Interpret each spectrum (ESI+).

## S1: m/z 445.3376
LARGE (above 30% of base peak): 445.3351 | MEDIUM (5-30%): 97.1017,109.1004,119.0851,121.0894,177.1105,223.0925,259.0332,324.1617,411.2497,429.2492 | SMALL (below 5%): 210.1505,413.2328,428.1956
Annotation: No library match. No formula scored well. By mass alone: 119.0851 C9H11+, 109.1004 C8H13+, 97.1017 C7H13+. Eluted at 172 s.

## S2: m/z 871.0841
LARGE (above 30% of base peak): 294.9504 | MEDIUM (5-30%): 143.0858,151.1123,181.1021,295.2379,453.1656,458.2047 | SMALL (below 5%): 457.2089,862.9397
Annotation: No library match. No formula scored well. By mass alone: 151.1123 C10H15O+, 143.0858 C11H11+. Eluted at 164 s.

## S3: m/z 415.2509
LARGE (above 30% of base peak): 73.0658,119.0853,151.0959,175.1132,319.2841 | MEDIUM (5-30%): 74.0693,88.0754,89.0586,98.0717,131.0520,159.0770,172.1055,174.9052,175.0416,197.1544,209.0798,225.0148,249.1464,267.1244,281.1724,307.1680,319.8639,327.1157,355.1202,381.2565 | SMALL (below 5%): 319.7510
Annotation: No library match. No formula scored well. By mass alone: 119.0853 C9H11+, 89.0586 C4H9O2+, 88.0754 C4H10NO+. Eluted at 187 s.

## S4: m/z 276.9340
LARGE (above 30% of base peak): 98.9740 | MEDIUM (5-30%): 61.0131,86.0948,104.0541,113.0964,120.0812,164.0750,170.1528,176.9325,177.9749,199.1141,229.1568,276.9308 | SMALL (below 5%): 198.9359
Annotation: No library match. No formula scored well. Eluted at 57 s.

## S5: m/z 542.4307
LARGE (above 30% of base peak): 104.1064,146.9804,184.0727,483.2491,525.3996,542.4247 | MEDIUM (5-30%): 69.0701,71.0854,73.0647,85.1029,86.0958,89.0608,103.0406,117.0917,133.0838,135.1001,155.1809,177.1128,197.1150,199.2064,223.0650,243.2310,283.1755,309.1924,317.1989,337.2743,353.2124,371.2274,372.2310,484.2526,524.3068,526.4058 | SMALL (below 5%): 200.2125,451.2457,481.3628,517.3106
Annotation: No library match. No formula scored well. Mass differences fit NH3 to 525.3996. By mass alone: 117.0917 C6H13O2+, 104.1064 C5H14NO+, 86.0958 C5H12N+, 71.0854 C5H11+, 69.0701 C5H9+. Commonly read as 104.1064 (choline), though other structures fit. Eluted at 198 s.

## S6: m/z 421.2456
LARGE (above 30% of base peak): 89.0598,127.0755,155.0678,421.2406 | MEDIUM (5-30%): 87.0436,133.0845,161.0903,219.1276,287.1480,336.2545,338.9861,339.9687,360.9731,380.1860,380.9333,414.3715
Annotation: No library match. No formula scored well. By mass alone: 89.0598 C4H9O2+, 87.0436 C4H7O2+. Commonly read as 89.0598 (polyethylene glycol unit), though other structures fit. Eluted at 50 s.

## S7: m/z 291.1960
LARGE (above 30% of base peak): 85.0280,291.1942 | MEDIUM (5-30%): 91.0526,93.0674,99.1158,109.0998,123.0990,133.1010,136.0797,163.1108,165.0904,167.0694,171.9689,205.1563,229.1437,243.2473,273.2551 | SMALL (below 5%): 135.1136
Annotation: Tentative composition C18H27O3+. A better scan would help confirm this. Eluted at 181 s.
Peaks:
- 85.0280 = C4H5O2+
- 99.1158 = C7H15+
- 133.1010 = C10H13+
- 163.1108 = C11H15O+
- 165.0904 = C10H13O2+
- 167.0694 = C9H11O3+
- 291.1942 = C18H27O3+ (precursor)

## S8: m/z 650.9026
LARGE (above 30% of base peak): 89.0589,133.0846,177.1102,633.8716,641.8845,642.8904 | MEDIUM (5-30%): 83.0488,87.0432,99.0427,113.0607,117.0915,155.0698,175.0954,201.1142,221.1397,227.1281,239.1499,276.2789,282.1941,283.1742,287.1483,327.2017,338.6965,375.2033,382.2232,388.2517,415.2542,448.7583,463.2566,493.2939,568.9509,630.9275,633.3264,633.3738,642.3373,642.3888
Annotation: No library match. No formula scored well. Mass differences fit NH3 to 633.8716. By mass alone: 117.0915 C6H13O2+, 89.0589 C4H9O2+, 87.0432 C4H7O2+. Commonly read as 89.0589 (polyethylene glycol unit), though other structures fit. Eluted at 50 s.

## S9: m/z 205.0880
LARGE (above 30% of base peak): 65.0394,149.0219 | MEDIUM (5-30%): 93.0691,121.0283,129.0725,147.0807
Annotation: Composition C12H13O3+; not identified further. Eluted at 188 s.

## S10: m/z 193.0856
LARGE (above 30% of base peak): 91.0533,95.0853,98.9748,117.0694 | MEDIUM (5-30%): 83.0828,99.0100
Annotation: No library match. No formula scored well. By mass alone: 117.0694 C9H9+, 95.0853 C7H11+. Eluted at 97 s.

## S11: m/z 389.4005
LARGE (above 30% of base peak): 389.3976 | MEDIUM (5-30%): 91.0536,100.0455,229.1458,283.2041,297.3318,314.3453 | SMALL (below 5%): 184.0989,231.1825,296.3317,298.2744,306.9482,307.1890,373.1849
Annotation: Tentative composition C27H50N+. The selected precursor is its M+1 isotope peak. Eluted at 179 s.

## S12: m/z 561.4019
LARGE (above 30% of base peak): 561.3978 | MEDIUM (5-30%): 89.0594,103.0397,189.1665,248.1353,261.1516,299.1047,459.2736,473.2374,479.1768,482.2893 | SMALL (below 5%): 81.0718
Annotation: Composition C28H58NaO9+; not identified further. This ion alone may not settle the call. Eluted at 185 s.

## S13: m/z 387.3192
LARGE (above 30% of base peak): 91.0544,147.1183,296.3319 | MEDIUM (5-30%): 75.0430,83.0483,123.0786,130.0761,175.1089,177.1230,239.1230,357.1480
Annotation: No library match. No formula scored well. By mass alone: 91.0544 C7H7+, 75.0430 C3H7O2+. Commonly read as 91.0544 (benzyl or tropylium), though other structures fit. Eluted at 185 s.

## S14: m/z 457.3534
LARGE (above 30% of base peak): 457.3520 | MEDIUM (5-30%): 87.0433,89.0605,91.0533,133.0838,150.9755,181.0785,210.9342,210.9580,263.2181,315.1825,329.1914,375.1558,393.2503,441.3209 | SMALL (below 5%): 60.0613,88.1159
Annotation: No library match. No formula scored well. By mass alone: 89.0605 C4H9O2+, 87.0433 C4H7O2+. Commonly read as 89.0605 (polyethylene glycol unit), though other structures fit. Eluted at 203 s.

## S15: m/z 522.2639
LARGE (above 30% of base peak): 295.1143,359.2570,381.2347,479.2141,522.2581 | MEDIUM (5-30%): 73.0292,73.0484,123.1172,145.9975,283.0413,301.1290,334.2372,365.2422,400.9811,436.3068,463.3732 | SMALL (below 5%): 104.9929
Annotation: Tentative composition C25H42NNaO7P+. This ion alone may not settle the call. Eluted at 192 s.
Peaks:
- 73.0292 = C3H5O2+
- 123.1172 = C9H15+
- 145.9975 = C2H6NNaO3P+
- 334.2372 = C20H32NO3+
- 479.2141 = C23H37NaO7P+ (C2H5N lost)
- 522.2581 = C25H42NNaO7P+ (precursor)

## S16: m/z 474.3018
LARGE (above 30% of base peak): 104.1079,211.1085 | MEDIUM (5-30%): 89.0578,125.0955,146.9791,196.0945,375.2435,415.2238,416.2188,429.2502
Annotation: Likely the lipid LPC 16:2 (C24H46NO7P, [M+H-H2O]+). Eluted at 195 s.
Peaks:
- 104.1079 = C5H14NO+
- 125.0955 = C8H13O+
- 211.1085 = C8H20O4P+
- 415.2238 = C21H36O6P+ (C3H9N lost)
- 416.2188 = C20H35NO6P+ (C4H10 lost)

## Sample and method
Instrument: 6560 Q-TOF LC/MS
Study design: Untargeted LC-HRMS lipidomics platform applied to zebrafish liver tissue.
Run details: run type: pooled QC
Project: Lipidomics of zebrafish liver tissues
